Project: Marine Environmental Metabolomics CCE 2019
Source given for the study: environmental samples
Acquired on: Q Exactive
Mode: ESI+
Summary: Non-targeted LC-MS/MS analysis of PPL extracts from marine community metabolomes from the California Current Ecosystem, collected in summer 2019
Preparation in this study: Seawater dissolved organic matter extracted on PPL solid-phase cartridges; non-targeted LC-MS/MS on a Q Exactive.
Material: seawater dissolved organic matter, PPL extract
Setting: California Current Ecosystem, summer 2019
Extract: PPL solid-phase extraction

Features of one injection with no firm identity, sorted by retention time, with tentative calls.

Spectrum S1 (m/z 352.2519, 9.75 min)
{"peakList": [[81.070, 27, "C6H9+"], [95.086, 31, "C7H11+"], [109.102, 24, "C8H13+"], [124.007, 64, "C2H6NO3S+"], [135.117, 38, "C10H15+"], [203.180, 26, "C15H23+"], [280.227, 47], [316.203, 22], [334.241, 100, "C17H36NO3S+"], [352.253, 26, "C17H38NO4S+ precursor"]]}
What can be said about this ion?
Tentative composition C17H38NO4S+.
Possible structures for C17H37NO4S [M+H]+ (probability): Capnine, CC(C)CCCCCCCCCCCC(O)C(N)CS(=O)(=O)O 0.20; other 0.80

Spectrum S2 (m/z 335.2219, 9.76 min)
{"peakList": [[81.070, 33, "C6H9+"], [93.070, 53, "C7H9+"], [95.086, 34, "C7H11+"], [107.086, 40, "C8H11+"], [109.102, 45, "C8H13+"], [121.101, 35], [199.133, 65, "C11H19O3+"], [200.136, 100], [317.212, 64, "C20H29O3+"], [335.218, 40]]}
Annotation?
C20H31O4+; most likely C20H30O4 as [M+H]+. No structure assigned.
Possible structures for C20H30O4 [M+H]+ (probability): 9,13-Epidioxy-8(14)-abieten-18-oic acid, CC(C)C12C=C3CCC4C(C)(C(=O)O)CCCC4(C)C3(CC1)OO2 0.06; CC(C)C1=CC23CCC4C(C)(C(=O)O)CCCC4(C)C2CC1OO3 0.04; other 0.90

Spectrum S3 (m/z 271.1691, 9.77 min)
{"peakList": [[98.985, 10], [109.065, 18, "C7H9O+"], [117.055, 24], [151.076, 16, "C9H11O2+"], [155.010, 56], [197.021, 11], [211.148, 19, "C16H19+"], [213.128, 25, "C15H17O+"], [253.158, 12], [271.170, 100, "C18H23O2+ precursor"]]}
Identity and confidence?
Composition C18H23O2+; not identified further.

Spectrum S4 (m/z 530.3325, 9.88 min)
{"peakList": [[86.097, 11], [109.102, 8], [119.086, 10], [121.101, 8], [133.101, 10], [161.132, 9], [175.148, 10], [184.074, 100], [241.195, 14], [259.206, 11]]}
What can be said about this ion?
By mass alone: 119.086 C9H11+, 109.102 C8H13+, 86.097 C5H12N+. No formula scored well. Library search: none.

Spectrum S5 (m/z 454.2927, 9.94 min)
{"peakList": [[81.070, 21, "C6H9+"], [93.071, 16, "C7H9+"], [95.086, 27, "C7H11+"], [104.107, 31, "C5H14NO+"], [107.086, 18, "C8H11+"], [109.065, 16, "C7H9O+"], [109.102, 18, "C8H13+"], [119.086, 16, "C9H11+"], [133.102, 21], [299.258, 100]]}
What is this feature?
Composition C21H45NO7P+; not identified further. A better scan would help confirm this.

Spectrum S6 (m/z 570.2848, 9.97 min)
{"peakList": [[86.097, 29, "C5H12N+"], [87.100, 9], [88.040, 17, "C3H6NO2+"], [104.107, 59, "C5H14NO+"], [105.111, 19], [125.000, 14, "C2H6O4P+"], [184.073, 100, "C5H15NO4P+"], [185.077, 29], [186.078, 18], [385.274, 10, "C25H37O3+"]]}
What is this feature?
Tentatively the lipid LPS 22:6 (C28H44NO9P, [M+H]+). A better scan would help confirm this.

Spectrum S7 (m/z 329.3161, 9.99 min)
{"peakList": [[88.040, 13, "C3H6NO2+"], [128.144, 8, "C8H18N+"], [130.159, 86, "C8H20N+"], [133.101, 8], [146.154, 10, "C8H20NO+"], [172.170, 11, "C10H22NO+"], [184.170, 100, "C11H22NO+"], [200.165, 35, "C11H22NO2+"], [213.196, 12, "C12H25N2O+"], [329.316, 39, "C19H41N2O2+ precursor"]]}
Identity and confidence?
C19H41N2O2+; most likely C19H40N2O2 as [M+H]+. No structure assigned.

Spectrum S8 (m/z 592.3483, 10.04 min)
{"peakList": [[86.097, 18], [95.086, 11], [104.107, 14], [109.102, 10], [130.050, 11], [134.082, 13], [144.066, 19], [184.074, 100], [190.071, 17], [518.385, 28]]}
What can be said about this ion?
By mass alone: 144.066 C6H10NO3+, 134.082 C5H12NO3+, 130.050 C5H8NO3+, 109.102 C8H13+, 104.107 C5H14NO+, 95.086 C7H11+, 86.097 C5H12N+. No formula scored well. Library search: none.

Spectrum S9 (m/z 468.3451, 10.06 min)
{"peakList": [[86.097, 10, "C5H12N+"], [104.107, 100, "C5H14NO+"], [125.000, 6, "C2H6O4P+"], [184.074, 14, "C5H15NO4P+"], [468.346, 18, "C23H51NO6P+ precursor"]]}
What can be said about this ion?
Probably LPC O-15:0, C23H50NO6P, as [M+H]+.

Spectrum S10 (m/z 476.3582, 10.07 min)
{"peakList": [[86.097, 3], [104.107, 100, "C5H14NO+"], [120.966, 3], [132.102, 19, "C6H14NO2+"], [313.274, 4], [476.357, 88, "C25H50NO7+ precursor"]]}
Which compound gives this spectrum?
C25H50NO7+; most likely C25H49NO7 as [M+H]+. No structure assigned.
Possible structures for C25H49NO7 [M+H]+ (probability): CCCCCCCCCCCCCCC(=O)OCC(O)COC(OCC[N+](C)(C)C)C(=O)[O-] 0.46; other 0.54

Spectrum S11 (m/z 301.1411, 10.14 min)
{"peakList": [[95.086, 77, "C7H11+"], [119.086, 85, "C9H11+"], [121.101, 71], [133.102, 77], [145.101, 85], [171.117, 72, "C13H15+"], [241.159, 70], [283.170, 100], [283.206, 66], [301.144, 90, "C16H22NaO4+ precursor"]]}
Annotation?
Tentative composition C16H22NaO4+.

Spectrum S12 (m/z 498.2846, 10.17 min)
{"peakList": [[81.071, 6, "C6H9+"], [85.102, 6, "C6H13+"], [88.040, 48, "C3H6NO2+"], [95.086, 10, "C7H11+"], [98.985, 10, "H4O4P+"], [106.050, 21, "C3H8NO3+"], [155.010, 30, "C3H8O5P+"], [313.274, 100, "C19H37O3+"], [326.269, 9, "C19H36NO3+"], [393.240, 12]]}
Identity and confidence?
Tentatively the lipid LPS 16:0 (C22H44NO9P, [M+H]+).

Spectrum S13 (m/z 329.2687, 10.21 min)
{"peakList": [[81.070, 89, "C6H9+"], [93.070, 63, "C7H9+"], [95.086, 89, "C7H11+"], [107.086, 68, "C8H11+"], [109.102, 58, "C8H13+"], [121.101, 100], [133.101, 60], [135.117, 73, "C10H15+"], [219.211, 76, "C16H27+"], [237.221, 50, "C16H29O+"]]}
What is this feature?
Composition C19H37O4+; not identified further. A better scan would help confirm this.

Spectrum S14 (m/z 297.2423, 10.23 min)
{"peakList": [[81.071, 30, "C6H9+"], [95.086, 38, "C7H11+"], [109.102, 73, "C8H13+"], [119.086, 38, "C9H11+"], [133.101, 100], [137.096, 35, "C9H13O+"], [233.153, 43], [237.127, 40], [265.180, 65], [279.232, 72]]}
Best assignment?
C18H33O3+; most likely C18H32O3 as [M+H]+. No structure assigned.

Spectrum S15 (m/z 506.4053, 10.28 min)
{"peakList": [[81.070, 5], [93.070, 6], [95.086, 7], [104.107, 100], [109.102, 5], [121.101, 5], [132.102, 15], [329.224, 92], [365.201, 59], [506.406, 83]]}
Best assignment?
By mass alone: 132.102 C6H14NO2+, 104.107 C5H14NO+, 95.086 C7H11+, 93.070 C7H9+, 81.070 C6H9+. Often a marker: 104.107 (choline); isomers are possible. No formula scored well. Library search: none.

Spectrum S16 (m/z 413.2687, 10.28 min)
{"peakList": [[95.050, 38, "C6H7O+"], [123.081, 55, "C8H11O+"], [145.061, 100], [145.101, 53], [151.075, 84, "C9H11O2+"], [173.096, 44, "C12H13O+"], [205.123, 62, "C13H17O2+"], [207.138, 77, "C13H19O2+"], [296.295, 100], [381.244, 38, "C25H33O3+"]]}
Annotation?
Tentative composition C26H37O4+.

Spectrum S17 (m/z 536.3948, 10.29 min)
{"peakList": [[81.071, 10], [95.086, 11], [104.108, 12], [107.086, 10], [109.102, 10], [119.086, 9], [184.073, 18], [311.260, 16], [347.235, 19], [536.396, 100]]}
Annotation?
By mass alone: 119.086 C9H11+, 109.102 C8H13+, 107.086 C8H11+, 104.108 C5H14NO+, 95.086 C7H11+, 81.071 C6H9+. Often a marker: 104.108 (choline); isomers are possible. No formula scored well. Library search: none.

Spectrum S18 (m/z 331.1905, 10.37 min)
{"peakList": [[76.040, 6], [121.101, 7], [149.060, 38, "C9H9O2+"], [149.096, 5, "C10H13O+"], [177.091, 8, "C11H13O2+"], [191.107, 15, "C12H15O2+"], [229.159, 4, "C16H21O+"], [271.169, 100, "C18H23O2+"], [313.329, 6], [331.191, 7, "C20H27O4+ precursor"]]}
Annotation?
C20H27O4+; most likely C20H26O4 as [M+H]+. No structure assigned.

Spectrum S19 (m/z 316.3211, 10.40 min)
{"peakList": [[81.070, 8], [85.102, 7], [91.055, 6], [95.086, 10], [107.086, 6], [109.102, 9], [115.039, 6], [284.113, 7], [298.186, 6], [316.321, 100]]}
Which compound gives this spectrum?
Tentative composition C19H42NO2+.

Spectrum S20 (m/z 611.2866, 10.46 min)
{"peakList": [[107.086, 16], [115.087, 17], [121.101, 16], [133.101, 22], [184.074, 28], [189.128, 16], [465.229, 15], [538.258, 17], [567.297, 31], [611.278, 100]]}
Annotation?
Mass differences fit C6H10O4 to 465.229. By mass alone: 115.087 C5H11N2O+, 107.086 C8H11+. Candidate ion formulas, none certain: C35H39N4O6+ 0.22. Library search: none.

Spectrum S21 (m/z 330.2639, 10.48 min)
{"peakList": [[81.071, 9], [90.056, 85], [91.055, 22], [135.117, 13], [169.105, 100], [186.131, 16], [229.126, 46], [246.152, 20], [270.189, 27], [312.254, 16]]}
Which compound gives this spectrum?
Tentative composition C18H36NO4+. Much of the strong signal is not assigned to this ion.

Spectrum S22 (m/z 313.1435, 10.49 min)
{"peakList": [[81.071, 3], [91.055, 100, "C7H7+"], [95.086, 3], [119.086, 4], [133.101, 3], [142.159, 9], [149.024, 46, "C8H5O3+"], [172.170, 14], [257.154, 3]]}
What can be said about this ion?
[M+H]+ of C19H20O4; probably Benzyl butyl phthalate, CCCCOC(=O)c1ccccc1C(=O)OCc1ccccc1 or a near isomer.
Possible structures for C19H20O4 [M+H]+ (probability): Benzyl butyl phthalate, CCCCOC(=O)c1ccccc1C(=O)OCc1ccccc1 0.89; other 0.11

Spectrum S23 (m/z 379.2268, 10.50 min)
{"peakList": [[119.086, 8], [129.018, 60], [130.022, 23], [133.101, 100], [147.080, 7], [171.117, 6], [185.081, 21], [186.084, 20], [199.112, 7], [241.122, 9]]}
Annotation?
Tentative composition C25H31O3+. Much of the strong signal is not assigned to this ion.

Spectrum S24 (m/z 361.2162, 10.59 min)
{"peakList": [[95.050, 4, "C6H7O+"], [105.070, 7, "C8H9+"], [119.086, 5, "C9H11+"], [129.019, 20], [133.101, 100], [159.081, 4, "C11H11O+"], [185.081, 6], [199.112, 7, "C14H15O+"], [241.123, 14, "C16H17O2+"], [361.215, 12, "C25H29O2+ precursor"]]}
What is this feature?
Tentative composition C25H29O2+. Another ion of the same compound would help confirm this.

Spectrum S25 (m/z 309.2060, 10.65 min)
{"peakList": [[81.071, 9, "C6H9+"], [111.044, 13, "C6H7O2+"], [137.060, 100, "C8H9O2+"], [203.180, 9, "C15H23+"], [231.174, 14, "C16H23O+"], [235.112, 17], [249.185, 14, "C16H25O2+"], [253.122, 13], [277.180, 54, "C17H25O3+"], [295.190, 27, "C17H27O4+"]]}
Annotation?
C18H29O4+; most likely C18H28O4 as [M+H]+. No structure assigned.

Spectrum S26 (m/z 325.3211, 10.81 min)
{"peakList": [[81.070, 41, "C6H9+"], [93.070, 28, "C7H9+"], [95.086, 38, "C7H11+"], [105.070, 23, "C8H9+"], [119.086, 23, "C9H11+"], [121.101, 100], [133.101, 36], [142.159, 45, "C9H20N+"], [157.102, 26], [205.086, 42]]}
Identity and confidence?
Composition C20H41N2O+; not identified further. A better scan would help confirm this.

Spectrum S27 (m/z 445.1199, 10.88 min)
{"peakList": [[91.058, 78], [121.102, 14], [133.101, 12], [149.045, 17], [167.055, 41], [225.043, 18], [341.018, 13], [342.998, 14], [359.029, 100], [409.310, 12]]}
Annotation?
Tentative composition C20H26KN2O5S+.

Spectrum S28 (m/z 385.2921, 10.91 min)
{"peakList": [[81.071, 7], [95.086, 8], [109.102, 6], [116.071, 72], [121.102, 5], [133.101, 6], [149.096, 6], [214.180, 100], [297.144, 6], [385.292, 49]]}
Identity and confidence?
Composition C20H42NaO5+; not identified further. Another ion of the same compound would help confirm this. Much of the strong signal is not assigned to this ion.

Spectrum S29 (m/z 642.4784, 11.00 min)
{"peakList": [[81.071, 13, "C6H9+"], [89.060, 26, "C4H9O2+"], [95.086, 9, "C7H11+"], [109.102, 10, "C8H13+"], [133.086, 14], [133.102, 13], [145.102, 9], [255.232, 100, "C16H31O2+"], [564.267, 18], [624.290, 26]]}
Best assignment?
Tentative composition C32H68NO11+. This spectrum alone may not be enough to confirm it.

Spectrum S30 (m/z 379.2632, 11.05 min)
{"peakList": [[93.070, 5, "C7H9+"], [105.070, 10, "C8H9+"], [119.086, 10, "C9H11+"], [131.086, 5, "C10H11+"], [133.101, 100], [145.101, 7], [157.101, 10, "C12H13+"], [171.117, 7, "C13H15+"], [185.133, 5, "C14H17+"], [213.128, 4, "C15H17O+"]]}
Identity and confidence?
Tentative composition C26H35O2+.

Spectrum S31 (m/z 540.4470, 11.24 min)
{"peakList": [[85.102, 9, "C6H13+"], [89.060, 100], [109.102, 6, "C8H13+"], [133.086, 87], [177.112, 22], [221.139, 5], [283.172, 7], [284.286, 6], [327.202, 32, "C14H31O8+"], [533.350, 6]]}
Which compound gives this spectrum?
Tentatively CCCCCCCCCCCCCCOCCOCCOCCOCCOCCOCCOCCO or a related isomer (C28H58O8, [M+NH4]+).
Possible structures for C28H58O8 [M+NH4]+ (probability): CCCCCCCCCCCCCCOCCOCCOCCOCCOCCOCCOCCO 0.59; other 0.41

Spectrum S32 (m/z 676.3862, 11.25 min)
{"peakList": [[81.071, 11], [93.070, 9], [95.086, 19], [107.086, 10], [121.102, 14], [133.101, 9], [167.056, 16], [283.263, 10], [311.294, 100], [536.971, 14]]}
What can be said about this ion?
By mass alone: 107.086 C8H11+, 95.086 C7H11+, 93.070 C7H9+, 81.071 C6H9+. No formula scored well. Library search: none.

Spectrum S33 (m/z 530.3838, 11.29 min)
{"peakList": [[79.055, 62, "C6H7+"], [81.070, 75, "C6H9+"], [95.086, 100, "C7H11+"], [102.056, 51, "C4H8NO2+"], [107.086, 69, "C8H11+"], [109.101, 71, "C8H13+"], [121.102, 56], [145.102, 50], [159.117, 48, "C12H15+"], [369.314, 47]]}
Best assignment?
C32H52NO5+; most likely C32H51NO5 as [M+H]+. No structure assigned.

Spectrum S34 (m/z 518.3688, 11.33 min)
{"peakList": [[85.102, 9, "C6H13+"], [95.086, 9, "C7H11+"], [107.086, 8, "C8H11+"], [109.102, 8, "C8H13+"], [149.024, 10, "C8H5O3+"], [159.065, 100, "C7H11O4+"], [245.137, 8], [313.275, 12, "C19H37O3+"], [329.225, 9], [381.300, 44, "C23H41O4+"]]}
Best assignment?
Tentatively 2,3-diacetyloxypropyl 12-acetyloxyoctadecanoate, CCCCCCC(CCCCCCCCCCC(=O)OCC(COC(C)=O)OC(C)=O)OC(C)=O or a related isomer (C27H48O8, [M+NH4]+).
Possible structures for C27H48O8 [M+NH4]+ (probability): 2,3-diacetyloxypropyl 12-acetyloxyoctadecanoate, CCCCCCC(CCCCCCCCCCC(=O)OCC(COC(C)=O)OC(C)=O)OC(C)=O 0.23; 2,3-diacetyloxypropyl 9-acetyloxyoctadecanoate, CCCCCCCCCC(CCCCCCCC(=O)OCC(COC(C)=O)OC(C)=O)OC(C)=O 0.08; 2,3-diacetyloxypropyl 10-acetyloxyoctadecanoate, CCCCCCCCC(CCCCCCCCC(=O)OCC(COC(C)=O)OC(C)=O)OC(C)=O 0.08; 1,3-diacetyloxypropan-2-yl 10-acetyloxyoctadecanoate, CCCCCCCCC(CCCCCCCCC(=O)OC(COC(C)=O)COC(C)=O)OC(C)=O 0.06; 1,3-diacetyloxypropan-2-yl 9-acetyloxyoctadecanoate, CCCCCCCCCC(CCCCCCCC(=O)OC(COC(C)=O)COC(C)=O)OC(C)=O 0.05; other 0.50
